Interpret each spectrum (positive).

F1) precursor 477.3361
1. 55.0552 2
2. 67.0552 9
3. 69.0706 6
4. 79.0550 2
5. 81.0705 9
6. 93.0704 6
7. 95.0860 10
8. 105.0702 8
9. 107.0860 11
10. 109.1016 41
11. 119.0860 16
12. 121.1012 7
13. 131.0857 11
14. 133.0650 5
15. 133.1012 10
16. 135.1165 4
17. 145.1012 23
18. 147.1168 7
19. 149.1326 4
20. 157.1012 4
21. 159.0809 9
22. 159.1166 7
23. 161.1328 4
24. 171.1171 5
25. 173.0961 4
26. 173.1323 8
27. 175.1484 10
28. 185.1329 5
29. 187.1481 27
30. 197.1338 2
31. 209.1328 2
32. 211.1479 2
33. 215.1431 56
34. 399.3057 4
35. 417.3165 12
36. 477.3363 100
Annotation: Best ion formula, uncertain: C32H45O3+. Collision energy 27.5.
Peaks:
- 67.0552 = C5H7+
- 69.0706 = C5H9+
- 81.0705 = C6H9+
- 93.0704 = C7H9+
- 95.0860 = C7H11+
- 105.0702 = C8H9+
- 107.0860 = C8H11+
- 109.1016 = C8H13+
- 119.0860 = C9H11+
- 121.1012 = C9H13+
- 131.0857 = C10H11+
- 133.0650 = C9H9O+
- 133.1012 = C10H13+
- 135.1165 = C10H15+
- 145.1012 = C11H13+
- 147.1168 = C11H15+
- 149.1326 = C11H17+
- 157.1012 = C12H13+
- 159.0809 = C11H11O+
- 159.1166 = C12H15+
- 161.1328 = C12H17+
- 171.1171 = C13H15+
- 173.0961 = C12H13O+
- 173.1323 = C13H17+
- 175.1484 = C13H19+
- 185.1329 = C14H17+
- 187.1481 = C14H19+
- 215.1431 = C15H19O+
- 399.3057 = C30H39+ (loss of C2H6O3)
- 417.3165 = C30H41O+ (loss of C2H4O2)
- 477.3363 = C32H45O3+ (precursor)

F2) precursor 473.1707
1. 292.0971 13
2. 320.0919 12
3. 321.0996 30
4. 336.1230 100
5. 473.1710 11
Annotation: Best ion formula, uncertain: C27H25N2O6+. Collision energy 27.5.
Peaks:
- 292.0971 = C18H14NO3+ (loss of C9H11NO3)
- 320.0919 = C19H14NO4+ (loss of C8H11NO2)
- 321.0996 = C19H15NO4+•
- 336.1230 = C20H18NO4+ (loss of C7H7NO2)
- 473.1710 = C27H25N2O6+ (precursor)

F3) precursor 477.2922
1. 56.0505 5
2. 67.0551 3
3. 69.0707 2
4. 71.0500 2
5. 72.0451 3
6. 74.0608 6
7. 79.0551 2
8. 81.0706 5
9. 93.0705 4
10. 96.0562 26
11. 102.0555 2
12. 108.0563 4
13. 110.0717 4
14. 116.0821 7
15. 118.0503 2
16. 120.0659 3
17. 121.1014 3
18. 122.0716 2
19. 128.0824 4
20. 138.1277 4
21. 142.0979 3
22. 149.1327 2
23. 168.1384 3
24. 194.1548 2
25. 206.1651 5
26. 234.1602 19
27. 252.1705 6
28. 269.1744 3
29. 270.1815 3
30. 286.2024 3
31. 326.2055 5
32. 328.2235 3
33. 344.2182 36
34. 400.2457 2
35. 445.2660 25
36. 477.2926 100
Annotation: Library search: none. No formula scored well. Mass differences fit CH4O to 445.2660. By mass alone: 168.1384 C10H18NO+, 149.1327 C11H17+, 142.0979 C6H12N3O+, 138.1277 C9H16N+, 128.0824 C5H10N3O+, 122.0716 C6H8N3+, 121.1014 C9H13+, 120.0659 C4H10NO3+, 118.0503 C4H8NO3+, 116.0821 C4H10N3O+, 110.0717 C5H8N3+, 102.0555 C4H8NO2+, 96.0562 C4H6N3+, 93.0705 C7H9+. Collision energy 27.5.

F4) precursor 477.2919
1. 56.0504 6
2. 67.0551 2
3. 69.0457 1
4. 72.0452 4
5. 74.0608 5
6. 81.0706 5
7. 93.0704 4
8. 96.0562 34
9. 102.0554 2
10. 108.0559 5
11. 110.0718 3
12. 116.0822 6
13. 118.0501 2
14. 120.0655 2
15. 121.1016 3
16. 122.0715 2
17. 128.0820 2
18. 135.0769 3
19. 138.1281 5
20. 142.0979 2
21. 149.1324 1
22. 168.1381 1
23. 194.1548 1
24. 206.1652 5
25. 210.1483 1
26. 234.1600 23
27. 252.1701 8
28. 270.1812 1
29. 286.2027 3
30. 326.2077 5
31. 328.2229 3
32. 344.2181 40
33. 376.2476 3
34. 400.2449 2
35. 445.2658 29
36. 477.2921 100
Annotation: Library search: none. No formula scored well. Mass differences fit CH4O to 445.2658. By mass alone: 138.1281 C9H16N+, 121.1016 C9H13+, 116.0822 C4H10N3O+, 110.0718 C5H8N3+, 108.0559 C5H6N3+, 96.0562 C4H6N3+, 93.0704 C7H9+. Collision energy 27.5.

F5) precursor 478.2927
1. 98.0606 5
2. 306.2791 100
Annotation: [M+H]+ of C23H44NO7P; a weak lead is GP-NAE 18:2, CCCCCC=CCC=CCCCCCCCC(=O)NCCOP(=O)(O)OCC(O)CO or something close to it. Class: Glycerophospholipids. Collision energy 27.5.
Structure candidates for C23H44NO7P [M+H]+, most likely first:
- GP-NAE 18:2, CCCCCC=CCC=CCCCCCCCC(=O)NCCOP(=O)(O)OCC(O)CO (67%)
- other (33%)
Peaks:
- 98.0606 = C5H8NO+
- 306.2791 = C20H36NO+ (loss of C3H9O6P)

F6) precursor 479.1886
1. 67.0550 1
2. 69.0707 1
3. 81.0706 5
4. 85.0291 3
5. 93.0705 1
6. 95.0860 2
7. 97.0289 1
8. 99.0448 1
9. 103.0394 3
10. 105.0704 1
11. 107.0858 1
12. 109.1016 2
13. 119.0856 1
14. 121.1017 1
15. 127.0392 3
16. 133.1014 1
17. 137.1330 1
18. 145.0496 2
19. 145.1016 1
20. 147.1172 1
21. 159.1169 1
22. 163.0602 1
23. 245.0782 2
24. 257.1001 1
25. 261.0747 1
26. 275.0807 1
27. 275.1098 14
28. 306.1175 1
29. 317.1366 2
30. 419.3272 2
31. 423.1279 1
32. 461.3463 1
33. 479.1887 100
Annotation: Best ion formula, uncertain: C22H32NaO10+. Collision energy 27.5.
Peaks:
- 67.0550 = C5H7+
- 69.0707 = C5H9+
- 81.0706 = C6H9+
- 85.0291 = C4H5O2+
- 93.0705 = C7H9+
- 95.0860 = C7H11+
- 99.0448 = C5H7O2+
- 103.0394 = C4H7O3+
- 105.0704 = C8H9+
- 107.0858 = C8H11+
- 109.1016 = C8H13+
- 119.0856 = C9H11+
- 127.0392 = C6H7O3+
- 133.1014 = C10H13+
- 137.1330 = C10H17+
- 145.0496 = C6H9O4+
- 147.1172 = C11H15+
- 163.0602 = C6H11O5+
- 245.0782 = C12H14NaO4+
- 261.0747 = C12H14NaO5+
- 275.1098 = C10H20NaO7+
- 317.1366 = C16H22NaO5+ (loss of C6H10O5)
- 423.1279 = C18H24NaO10+ (loss of C4H8)
- 479.1887 = C22H32NaO10+ (precursor)

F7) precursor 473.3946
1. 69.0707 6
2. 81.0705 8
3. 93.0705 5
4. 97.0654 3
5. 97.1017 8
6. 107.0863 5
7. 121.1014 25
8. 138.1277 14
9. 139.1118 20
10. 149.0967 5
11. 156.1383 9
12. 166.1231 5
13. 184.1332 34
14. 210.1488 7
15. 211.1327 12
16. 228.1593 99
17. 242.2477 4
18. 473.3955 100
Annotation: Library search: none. Formula candidates: C26H53N2O5+ 0.67. Assuming C26H53N2O5+: assigned ions: 228.1593 C12H22NO3+, 211.1327 C12H19O3+, 210.1488 C12H20NO2+, 184.1332 C10H18NO2+, 166.1231 C10H16NO+, 156.1383 C9H18NO+, 149.0967 C10H13O+, 139.1118 C9H15O+, 138.1277 C9H16N+, 121.1014 C9H13+, 107.0863 C8H11+, 97.1017 C7H13+, 93.0705 C7H9+, 81.0705 C6H9+, 69.0707 C5H9+. Collision energy 27.5.

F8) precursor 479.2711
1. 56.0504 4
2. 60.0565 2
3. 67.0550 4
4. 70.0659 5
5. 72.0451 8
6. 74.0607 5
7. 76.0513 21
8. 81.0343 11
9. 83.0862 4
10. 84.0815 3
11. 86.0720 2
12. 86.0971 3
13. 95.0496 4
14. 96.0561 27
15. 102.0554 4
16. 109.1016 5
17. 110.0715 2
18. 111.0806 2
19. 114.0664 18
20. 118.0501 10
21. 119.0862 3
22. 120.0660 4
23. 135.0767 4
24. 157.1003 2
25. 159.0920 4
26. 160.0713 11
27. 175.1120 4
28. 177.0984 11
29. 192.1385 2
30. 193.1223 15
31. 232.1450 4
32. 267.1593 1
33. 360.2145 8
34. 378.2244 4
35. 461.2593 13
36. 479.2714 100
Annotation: Best ion formula, uncertain: C20H39N4O9+. Collision energy 27.5.
Peaks:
- 56.0504 = C3H6N+
- 67.0550 = C5H7+
- 70.0659 = C4H8N+
- 72.0451 = C3H6NO+
- 74.0607 = C3H8NO+
- 81.0343 = C5H5O+
- 83.0862 = C6H11+
- 84.0815 = C5H10N+
- 86.0720 = C3H8N3+
- 86.0971 = C5H12N+
- 95.0496 = C6H7O+
- 96.0561 = C4H6N3+
- 102.0554 = C4H8NO2+
- 109.1016 = C8H13+
- 110.0715 = C5H8N3+
- 111.0806 = C7H11O+
- 114.0664 = C4H8N3O+
- 118.0501 = C4H8NO3+
- 119.0862 = C9H11+
- 120.0660 = C4H10NO3+
- 135.0767 = C4H11N2O3+
- 159.0920 = C10H11N2+
- 160.0713 = C5H10N3O3+
- 175.1120 = C12H15O+
- 177.0984 = C5H13N4O3+
- 192.1385 = C12H18NO+
- 193.1223 = C12H17O2+
- 232.1450 = C13H18N3O+
- 267.1593 = C15H23O4+
- 360.2145 = C16H30N3O6+ (loss of C4H9NO3)
- 378.2244 = C16H32N3O7+ (loss of C4H7NO2)
- 479.2714 = C20H39N4O9+ (precursor)

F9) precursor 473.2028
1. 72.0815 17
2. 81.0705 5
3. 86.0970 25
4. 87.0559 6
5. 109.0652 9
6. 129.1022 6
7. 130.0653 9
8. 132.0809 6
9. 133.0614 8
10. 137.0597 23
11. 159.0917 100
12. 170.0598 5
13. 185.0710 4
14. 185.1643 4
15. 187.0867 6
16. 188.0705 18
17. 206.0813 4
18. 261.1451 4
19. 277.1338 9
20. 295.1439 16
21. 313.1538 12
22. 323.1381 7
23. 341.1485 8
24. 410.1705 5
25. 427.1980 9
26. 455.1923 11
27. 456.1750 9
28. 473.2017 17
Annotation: C23H29N4O7+; most likely C23H28N4O7 as [M+H]+. No structure assigned. Collision energy 27.5.
Peaks:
- 72.0815 = C4H10N+
- 81.0705 = C6H9+
- 86.0970 = C5H12N+
- 87.0559 = C3H7N2O+
- 109.0652 = C7H9O+
- 129.1022 = C6H13N2O+
- 130.0653 = C9H8N+
- 132.0809 = C9H10N+
- 133.0614 = C4H9N2O3+
- 137.0597 = C8H9O2+
- 159.0917 = C10H11N2+
- 170.0598 = C11H8NO+
- 185.0710 = C11H9N2O+
- 185.1643 = C10H21N2O+
- 187.0867 = C11H11N2O+
- 188.0705 = C11H10NO2+
- 261.1451 = C11H21N2O5+
- 277.1338 = C18H17N2O+ (loss of C5H12N2O6)
- 295.1439 = C18H19N2O2+ (loss of C5H10N2O5)
- 410.1705 = C22H24N3O5+ (loss of CH5NO2)
- 427.1980 = C22H27N4O5+ (loss of CH2O2)
- 455.1923 = C23H27N4O6+ (loss of H2O)
- 473.2017 = C23H29N4O7+ (precursor)

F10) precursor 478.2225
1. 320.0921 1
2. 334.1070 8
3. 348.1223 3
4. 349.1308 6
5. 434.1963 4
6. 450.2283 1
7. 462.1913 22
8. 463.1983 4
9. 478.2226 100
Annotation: Best ion formula, uncertain: C28H32NO6+. Collision energy 27.5.
Structure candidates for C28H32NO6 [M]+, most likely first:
- CCCCCCOC(=O)Cc1c2[n+](cc3c(OC)c(OC)ccc13)CCc1cc3c(cc1-2)OCO3 (26%)
- other (74%)
Peaks:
- 320.0921 = C19H14NO4+ (loss of C9H18O2)
- 334.1070 = C20H16NO4+ (loss of C8H16O2)
- 349.1308 = C21H19NO4+•
- 434.1963 = C26H28NO5+ (loss of C2H4O)
- 450.2283 = C27H32NO5+ (loss of CO)
- 462.1913 = C27H28NO6+ (loss of CH4)
- 463.1983 = C27H29NO6+•
- 478.2226 = C28H32NO6+ (precursor)

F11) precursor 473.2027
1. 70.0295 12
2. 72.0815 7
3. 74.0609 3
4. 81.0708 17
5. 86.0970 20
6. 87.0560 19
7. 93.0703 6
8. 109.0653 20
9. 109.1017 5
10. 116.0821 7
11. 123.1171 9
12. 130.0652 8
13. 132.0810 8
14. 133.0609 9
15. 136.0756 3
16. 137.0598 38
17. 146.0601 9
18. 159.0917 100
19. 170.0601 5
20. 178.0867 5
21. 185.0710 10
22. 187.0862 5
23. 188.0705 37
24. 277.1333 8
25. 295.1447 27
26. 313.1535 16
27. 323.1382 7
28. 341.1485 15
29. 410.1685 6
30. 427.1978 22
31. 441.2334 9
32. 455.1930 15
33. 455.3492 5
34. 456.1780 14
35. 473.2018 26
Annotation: C23H29N4O7+; most likely C23H28N4O7 as [M+H]+. No structure assigned. Collision energy 27.5.
Peaks:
- 70.0295 = C3H4NO+
- 72.0815 = C4H10N+
- 81.0708 = C6H9+
- 86.0970 = C5H12N+
- 87.0560 = C3H7N2O+
- 93.0703 = C7H9+
- 109.0653 = C7H9O+
- 109.1017 = C8H13+
- 116.0821 = C4H10N3O+
- 123.1171 = C9H15+
- 130.0652 = C9H8N+
- 132.0810 = C9H10N+
- 133.0609 = C4H9N2O3+
- 137.0598 = C8H9O2+
- 146.0601 = C9H8NO+
- 159.0917 = C10H11N2+
- 170.0601 = C11H8NO+
- 178.0867 = C10H12NO2+
- 185.0710 = C11H9N2O+
- 187.0862 = C11H11N2O+
- 188.0705 = C11H10NO2+
- 277.1333 = C18H17N2O+ (loss of C5H12N2O6)
- 295.1447 = C18H19N2O2+ (loss of C5H10N2O5)
- 313.1535 = C15H23NO6+•
- 341.1485 = C16H23NO7+•
- 427.1978 = C22H27N4O5+ (loss of CH2O2)
- 455.1930 = C23H27N4O6+ (loss of H2O)
- 456.1780 = C23H26N3O7+ (loss of NH3)
- 473.2018 = C23H29N4O7+ (precursor)

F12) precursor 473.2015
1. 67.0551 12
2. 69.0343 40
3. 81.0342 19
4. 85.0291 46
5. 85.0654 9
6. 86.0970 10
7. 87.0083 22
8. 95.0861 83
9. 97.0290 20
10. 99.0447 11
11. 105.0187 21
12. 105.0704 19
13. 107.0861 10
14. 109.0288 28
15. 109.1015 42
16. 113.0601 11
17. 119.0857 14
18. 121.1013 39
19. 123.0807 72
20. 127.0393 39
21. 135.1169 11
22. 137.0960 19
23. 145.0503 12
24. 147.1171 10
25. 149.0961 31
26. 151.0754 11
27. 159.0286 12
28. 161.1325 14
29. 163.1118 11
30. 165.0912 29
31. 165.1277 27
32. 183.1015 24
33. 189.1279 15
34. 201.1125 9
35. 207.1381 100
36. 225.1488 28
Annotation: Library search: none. No formula scored well. Mass differences fit C12H20O10 to 149.0961. By mass alone: 165.1277 C11H17O+, 163.1118 C11H15O+, 161.1325 C12H17+, 149.0961 C10H13O+, 147.1171 C11H15+, 137.0960 C9H13O+, 135.1169 C10H15+, 127.0393 C6H7O3+, 123.0807 C8H11O+, 121.1013 C9H13+, 119.0857 C9H11+, 113.0601 C6H9O2+, 109.1015 C8H13+, 109.0288 C6H5O2+, 107.0861 C8H11+, 105.0704 C8H9+, 105.0187 C3H5O4+, 99.0447 C5H7O2+, 97.0290 C5H5O2+, 95.0861 C7H11+, 87.0083 C3H3O3+, 86.0970 C5H12N+, 85.0654 C5H9O+, 85.0291 C4H5O2+. Collision energy 27.5.

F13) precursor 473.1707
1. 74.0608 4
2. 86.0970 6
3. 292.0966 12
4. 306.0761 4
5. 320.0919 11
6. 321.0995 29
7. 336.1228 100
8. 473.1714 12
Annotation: Best ion formula, uncertain: C27H25N2O6+. Collision energy 27.5.
Peaks:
- 86.0970 = C5H12N+
- 292.0966 = C18H14NO3+ (loss of C9H11NO3)
- 320.0919 = C19H14NO4+ (loss of C8H11NO2)
- 321.0995 = C19H15NO4+•
- 336.1228 = C20H18NO4+ (loss of C7H7NO2)
- 473.1714 = C27H25N2O6+ (precursor)

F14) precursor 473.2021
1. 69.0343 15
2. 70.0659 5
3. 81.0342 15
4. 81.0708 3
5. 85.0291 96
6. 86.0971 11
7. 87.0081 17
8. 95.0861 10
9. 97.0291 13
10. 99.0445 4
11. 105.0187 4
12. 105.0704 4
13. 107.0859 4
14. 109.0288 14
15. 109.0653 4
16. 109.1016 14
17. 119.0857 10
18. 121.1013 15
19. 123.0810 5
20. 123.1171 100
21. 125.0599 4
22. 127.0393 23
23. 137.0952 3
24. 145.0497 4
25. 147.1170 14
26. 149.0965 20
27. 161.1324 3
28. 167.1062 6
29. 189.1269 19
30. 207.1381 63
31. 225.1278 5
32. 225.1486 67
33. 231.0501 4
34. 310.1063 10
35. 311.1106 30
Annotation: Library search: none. No formula scored well. Mass differences fit C12H20O10 to 149.0965. By mass alone: 149.0965 C10H13O+, 147.1170 C11H15+, 127.0393 C6H7O3+, 123.1171 C9H15+, 123.0810 C8H11O+, 121.1013 C9H13+, 119.0857 C9H11+, 109.1016 C8H13+, 109.0288 C6H5O2+, 97.0291 C5H5O2+, 95.0861 C7H11+, 87.0081 C3H3O3+, 86.0971 C5H12N+, 85.0291 C4H5O2+. Collision energy 27.5.

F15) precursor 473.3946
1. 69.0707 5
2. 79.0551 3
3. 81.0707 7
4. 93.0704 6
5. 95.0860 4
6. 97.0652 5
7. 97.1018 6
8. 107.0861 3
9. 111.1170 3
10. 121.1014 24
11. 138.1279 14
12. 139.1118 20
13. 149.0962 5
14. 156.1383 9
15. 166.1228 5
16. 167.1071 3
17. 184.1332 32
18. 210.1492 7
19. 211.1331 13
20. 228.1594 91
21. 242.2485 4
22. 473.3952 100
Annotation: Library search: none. Formula candidates: C26H53N2O5+ 0.63. Assuming C26H53N2O5+: fragment formulas: 242.2485 C15H32NO+, 228.1594 C12H22NO3+, 211.1331 C12H19O3+, 210.1492 C12H20NO2+, 184.1332 C10H18NO2+, 166.1228 C10H16NO+, 156.1383 C9H18NO+, 149.0962 C10H13O+, 139.1118 C9H15O+, 138.1279 C9H16N+, 121.1014 C9H13+, 97.1018 C7H13+, 97.0652 C6H9O+, 93.0704 C7H9+, 81.0707 C6H9+, 69.0707 C5H9+. Collision energy 27.5.

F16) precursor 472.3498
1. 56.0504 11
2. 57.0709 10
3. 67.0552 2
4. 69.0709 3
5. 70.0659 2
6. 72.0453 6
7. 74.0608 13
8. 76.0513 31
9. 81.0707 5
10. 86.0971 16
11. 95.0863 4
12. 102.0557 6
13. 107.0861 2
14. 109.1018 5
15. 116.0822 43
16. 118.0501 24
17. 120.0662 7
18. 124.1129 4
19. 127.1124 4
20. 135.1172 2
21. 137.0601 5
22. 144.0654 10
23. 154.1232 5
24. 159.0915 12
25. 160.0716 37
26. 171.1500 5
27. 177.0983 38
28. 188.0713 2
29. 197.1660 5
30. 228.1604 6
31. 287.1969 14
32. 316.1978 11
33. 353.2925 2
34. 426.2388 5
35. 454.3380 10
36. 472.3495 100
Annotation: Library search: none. Formula candidates: C23H46N5O5+ 0.55. If right, neutral C23H45N5O5, [M+H]+. Assuming C23H46N5O5+: fragment formulas: 454.3380 C23H44N5O4+, 353.2925 C19H37N4O2+, 316.1978 C13H26N5O4+, 287.1969 C14H27N2O4+, 228.1604 C12H22NO3+, 197.1660 C11H21N2O+, 188.0713 C11H10NO2+, 177.0983 C5H13N4O3+, 171.1500 C9H19N2O+, 160.0716 C5H10N3O3+, 159.0915 C10H11N2+, 154.1232 C9H16NO+, 144.0654 C6H10NO3+, 137.0601 C8H9O2+, 135.1172 C10H15+, 127.1124 C8H15O+, 124.1129 C8H14N+, 120.0662 C4H10NO3+, 118.0501 C4H8NO3+, 116.0822 C4H10N3O+, 109.1018 C8H13+, 107.0861 C8H11+, 102.0557 C4H8NO2+, 95.0863 C7H11+, 86.0971 C5H12N+, 81.0707 C6H9+, 74.0608 C3H8NO+, 72.0453 C3H6NO+, 70.0659 C4H8N+, 69.0709 C5H9+, 67.0552 C5H7+, 57.0709 C4H9+, 56.0504 C3H6N+. Collision energy 27.5.

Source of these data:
Organism listed for the study: Astragalus membranaceus
Acquired on: Q Exactive
Project: Reference metabolome of Astragalus membranaceus, several tissues, redundant spectra removed
